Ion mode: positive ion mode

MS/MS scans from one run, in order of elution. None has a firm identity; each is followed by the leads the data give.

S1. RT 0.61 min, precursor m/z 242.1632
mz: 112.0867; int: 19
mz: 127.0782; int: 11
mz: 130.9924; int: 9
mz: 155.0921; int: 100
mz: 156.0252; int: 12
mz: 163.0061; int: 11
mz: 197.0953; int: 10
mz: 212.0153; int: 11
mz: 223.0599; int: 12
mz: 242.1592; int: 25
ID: Fragments with one fitting formula: 112.0867 C5H10N3+.

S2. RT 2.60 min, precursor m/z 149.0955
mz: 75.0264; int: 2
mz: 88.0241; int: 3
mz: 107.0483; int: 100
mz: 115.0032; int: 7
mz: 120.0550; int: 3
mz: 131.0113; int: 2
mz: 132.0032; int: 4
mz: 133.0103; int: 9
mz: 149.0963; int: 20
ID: C10H13O+; most likely C10H12O as [M+H]+. No structure assigned. A better scan would help confirm this. (p = 0.86).
Fragment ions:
- 149.0963 precursor
- 107.0483 C7H7O+

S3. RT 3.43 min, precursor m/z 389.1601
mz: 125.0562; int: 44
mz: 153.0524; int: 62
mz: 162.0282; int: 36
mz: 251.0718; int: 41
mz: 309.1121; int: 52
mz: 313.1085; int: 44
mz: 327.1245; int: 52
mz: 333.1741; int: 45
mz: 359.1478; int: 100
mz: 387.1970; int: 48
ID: Neutral losses: CH2O to 359.1478.

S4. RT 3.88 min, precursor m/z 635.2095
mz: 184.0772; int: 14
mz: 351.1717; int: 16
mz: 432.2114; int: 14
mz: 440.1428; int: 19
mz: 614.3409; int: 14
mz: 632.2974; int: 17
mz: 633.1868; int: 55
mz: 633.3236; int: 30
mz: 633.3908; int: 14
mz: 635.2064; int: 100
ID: Ion formula probably C32H36NaO12+.

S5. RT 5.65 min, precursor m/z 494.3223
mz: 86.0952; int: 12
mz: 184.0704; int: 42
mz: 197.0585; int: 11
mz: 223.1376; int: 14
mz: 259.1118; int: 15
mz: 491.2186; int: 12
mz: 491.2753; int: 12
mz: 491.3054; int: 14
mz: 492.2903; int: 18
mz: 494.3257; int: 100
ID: No confident match or formula.

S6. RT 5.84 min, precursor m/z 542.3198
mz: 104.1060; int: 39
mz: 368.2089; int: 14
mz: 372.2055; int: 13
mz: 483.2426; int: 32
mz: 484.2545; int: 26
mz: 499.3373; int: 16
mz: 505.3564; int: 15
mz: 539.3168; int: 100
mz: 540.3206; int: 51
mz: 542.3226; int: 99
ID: Ion formula probably C26H50NNaO7P+. Another ion of the same compound would help confirm this.

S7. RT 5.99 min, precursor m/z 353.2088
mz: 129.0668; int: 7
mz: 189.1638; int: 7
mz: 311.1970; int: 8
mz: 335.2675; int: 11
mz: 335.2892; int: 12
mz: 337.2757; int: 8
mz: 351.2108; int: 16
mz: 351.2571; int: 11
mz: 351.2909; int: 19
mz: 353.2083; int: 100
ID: Neutral losses: C2H2O to 311.1970.

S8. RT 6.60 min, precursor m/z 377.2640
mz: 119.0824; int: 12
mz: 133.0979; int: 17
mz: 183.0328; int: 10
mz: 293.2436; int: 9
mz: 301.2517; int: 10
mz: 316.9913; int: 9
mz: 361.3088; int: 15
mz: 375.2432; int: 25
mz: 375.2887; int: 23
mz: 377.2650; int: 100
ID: Ion formula probably C21H38NaO4+. Another ion of the same compound would help confirm this.

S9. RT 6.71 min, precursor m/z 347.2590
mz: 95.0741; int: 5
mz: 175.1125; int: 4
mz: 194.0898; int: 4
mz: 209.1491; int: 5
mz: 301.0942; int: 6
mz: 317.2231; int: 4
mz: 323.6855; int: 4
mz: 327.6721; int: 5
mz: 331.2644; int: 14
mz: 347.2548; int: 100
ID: Unassigned.

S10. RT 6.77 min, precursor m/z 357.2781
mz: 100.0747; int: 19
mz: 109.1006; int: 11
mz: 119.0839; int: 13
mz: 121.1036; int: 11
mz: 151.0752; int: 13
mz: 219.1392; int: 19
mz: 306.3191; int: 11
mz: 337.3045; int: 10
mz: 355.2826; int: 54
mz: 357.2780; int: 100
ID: Fragments with one fitting formula: 109.1006 C8H13+.

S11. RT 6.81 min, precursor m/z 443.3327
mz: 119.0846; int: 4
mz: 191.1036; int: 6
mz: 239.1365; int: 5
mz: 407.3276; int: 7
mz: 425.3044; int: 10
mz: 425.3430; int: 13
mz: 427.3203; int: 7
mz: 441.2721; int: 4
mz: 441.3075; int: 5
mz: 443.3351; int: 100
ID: Ion formula probably C23H48NaO6+. Another ion of the same compound would help confirm this.

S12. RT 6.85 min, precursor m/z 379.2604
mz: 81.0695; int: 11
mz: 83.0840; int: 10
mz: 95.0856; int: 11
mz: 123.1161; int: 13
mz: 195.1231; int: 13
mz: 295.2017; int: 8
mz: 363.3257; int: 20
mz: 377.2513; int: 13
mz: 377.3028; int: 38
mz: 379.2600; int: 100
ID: Fragments with one fitting formula: 123.1161 C9H15+, 95.0856 C7H11+, 81.0695 C6H9+.

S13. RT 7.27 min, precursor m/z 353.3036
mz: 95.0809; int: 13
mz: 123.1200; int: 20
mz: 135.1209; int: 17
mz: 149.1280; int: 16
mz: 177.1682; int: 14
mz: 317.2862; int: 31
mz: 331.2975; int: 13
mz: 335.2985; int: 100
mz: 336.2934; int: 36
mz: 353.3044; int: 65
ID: Ion formula C22H41O3+; adduct and structure open. A better scan would help confirm this. Much of the strong signal is not assigned to this ion.

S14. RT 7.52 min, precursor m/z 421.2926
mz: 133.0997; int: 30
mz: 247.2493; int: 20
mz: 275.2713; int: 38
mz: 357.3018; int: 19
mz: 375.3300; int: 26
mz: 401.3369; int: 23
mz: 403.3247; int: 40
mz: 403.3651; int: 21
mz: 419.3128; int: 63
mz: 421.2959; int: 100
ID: Not annotated.

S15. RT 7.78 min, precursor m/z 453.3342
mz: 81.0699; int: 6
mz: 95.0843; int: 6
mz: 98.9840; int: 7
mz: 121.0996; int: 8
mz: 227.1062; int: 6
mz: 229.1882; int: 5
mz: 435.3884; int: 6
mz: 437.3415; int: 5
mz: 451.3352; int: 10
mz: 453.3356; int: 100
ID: Fragments with one fitting formula: 81.0699 C6H9+.

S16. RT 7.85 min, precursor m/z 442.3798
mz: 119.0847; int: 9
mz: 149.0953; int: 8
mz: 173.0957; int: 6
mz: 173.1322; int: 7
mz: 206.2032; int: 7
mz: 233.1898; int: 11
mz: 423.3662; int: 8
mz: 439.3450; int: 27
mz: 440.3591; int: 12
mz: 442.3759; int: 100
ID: Fragments with one fitting formula: 173.1322 C13H17+, 119.0847 C9H11+.

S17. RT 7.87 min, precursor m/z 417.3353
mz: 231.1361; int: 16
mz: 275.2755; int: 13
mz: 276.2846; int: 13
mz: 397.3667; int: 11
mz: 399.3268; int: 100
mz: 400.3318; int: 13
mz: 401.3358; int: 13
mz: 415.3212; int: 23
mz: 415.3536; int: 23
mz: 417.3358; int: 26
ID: Ion formula C27H45O3+; adduct and structure open.

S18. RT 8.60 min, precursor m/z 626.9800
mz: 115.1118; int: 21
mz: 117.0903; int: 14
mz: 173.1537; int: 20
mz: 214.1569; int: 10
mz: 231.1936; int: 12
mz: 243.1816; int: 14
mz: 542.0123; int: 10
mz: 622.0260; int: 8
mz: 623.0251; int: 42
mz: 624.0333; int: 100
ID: Fragments with one fitting formula: 173.1537 C10H21O2+, 115.1118 C7H15O+.
